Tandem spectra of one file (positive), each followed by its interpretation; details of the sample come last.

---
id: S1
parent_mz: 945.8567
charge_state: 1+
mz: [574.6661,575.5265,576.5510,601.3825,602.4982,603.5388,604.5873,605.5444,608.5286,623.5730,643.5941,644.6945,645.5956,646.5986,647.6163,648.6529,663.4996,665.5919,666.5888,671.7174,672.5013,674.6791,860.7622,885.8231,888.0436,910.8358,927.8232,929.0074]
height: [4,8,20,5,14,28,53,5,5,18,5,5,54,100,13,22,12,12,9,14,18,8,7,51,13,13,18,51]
annotation: [null,null,null,null,null,null,null,null,null,"C38H75N2O4+",null,null,null,"C38H80NO6+",null,null,null,null,null,"C46H91N2+",null,"C45H88NO2+",null,"C58H109O5+ loss of CH4N2O",null,null,"C59H109NO6+•",null]
Interpretation: Ion formula probably C59H113N2O6+. Another ion of the same compound would help confirm this. RT 28.8 min.

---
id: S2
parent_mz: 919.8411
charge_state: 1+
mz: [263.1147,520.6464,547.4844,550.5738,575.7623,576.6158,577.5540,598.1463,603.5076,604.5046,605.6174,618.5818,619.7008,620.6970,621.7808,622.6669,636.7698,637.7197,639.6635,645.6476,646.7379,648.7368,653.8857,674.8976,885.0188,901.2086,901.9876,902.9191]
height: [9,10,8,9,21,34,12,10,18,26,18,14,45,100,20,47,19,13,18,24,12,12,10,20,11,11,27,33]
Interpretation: Ion formula probably C57H111N2O6+. Another ion of the same compound would help confirm this. RT 28.6 min.

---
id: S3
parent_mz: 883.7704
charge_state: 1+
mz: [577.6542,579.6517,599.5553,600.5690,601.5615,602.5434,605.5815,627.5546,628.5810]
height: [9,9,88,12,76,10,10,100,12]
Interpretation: Ion formula C55H104NaO6+; adduct and structure open. This scan alone may not settle the call. RT 28.8 min.

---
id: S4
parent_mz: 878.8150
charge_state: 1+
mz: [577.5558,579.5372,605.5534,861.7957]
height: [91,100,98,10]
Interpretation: Ion formula probably C55H108NO6+. RT 28.7 min.

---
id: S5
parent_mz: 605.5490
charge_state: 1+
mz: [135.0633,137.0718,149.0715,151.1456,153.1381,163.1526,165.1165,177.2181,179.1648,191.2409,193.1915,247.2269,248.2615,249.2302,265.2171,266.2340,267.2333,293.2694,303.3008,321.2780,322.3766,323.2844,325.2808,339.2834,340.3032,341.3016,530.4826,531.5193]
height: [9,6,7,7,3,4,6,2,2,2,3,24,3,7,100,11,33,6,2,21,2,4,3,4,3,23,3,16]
annotation: [null,null,null,null,null,null,null,null,null,null,null,"C14H31O3+",null,null,"C17H29O2+",null,null,null,null,"C21H37O2+",null,null,null,null,null,null,null,null]
Interpretation: Likely formula C39H74O5 ([M+H-H2O]+, ion C39H73O4+). This scan alone may not settle the call. RT 28.7 min.

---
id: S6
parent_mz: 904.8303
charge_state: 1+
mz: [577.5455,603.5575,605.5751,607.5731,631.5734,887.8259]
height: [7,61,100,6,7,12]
annotation: [null,null,null,null,null,"C57H109NO5+•"]
Interpretation: Ion formula probably C57H110NO6+. RT 28.7 min.

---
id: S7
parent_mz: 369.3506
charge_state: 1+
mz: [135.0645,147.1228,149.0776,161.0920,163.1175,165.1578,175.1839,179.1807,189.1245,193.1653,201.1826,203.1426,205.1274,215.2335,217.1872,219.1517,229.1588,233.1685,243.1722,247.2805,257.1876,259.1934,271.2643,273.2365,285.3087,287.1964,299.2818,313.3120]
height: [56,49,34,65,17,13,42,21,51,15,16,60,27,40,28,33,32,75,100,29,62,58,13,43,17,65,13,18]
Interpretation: Ion formula C27H45+; adduct and structure open. This scan alone may not settle the call. Some main peaks are unassigned, so the spectrum may be mixed. RT 28.7 min.

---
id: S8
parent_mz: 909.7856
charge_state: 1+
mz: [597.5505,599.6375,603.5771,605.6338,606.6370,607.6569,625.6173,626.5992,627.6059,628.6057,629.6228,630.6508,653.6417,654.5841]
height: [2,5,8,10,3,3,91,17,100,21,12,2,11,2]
annotation: [null,null,null,null,null,null,null,null,null,null,null,null,"C42H85O4+",null]
Interpretation: Likely formula C57H106O6 ([M+Na]+, ion C57H106NaO6+). This scan alone may not settle the call. RT 28.7 min.

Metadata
Organism: Homo sapiens
Acquired on: LTQ Velos ETD
Clinical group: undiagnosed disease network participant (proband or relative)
Material: blood plasma
Method: LC-MS/MS lipidomics positive mode
Study: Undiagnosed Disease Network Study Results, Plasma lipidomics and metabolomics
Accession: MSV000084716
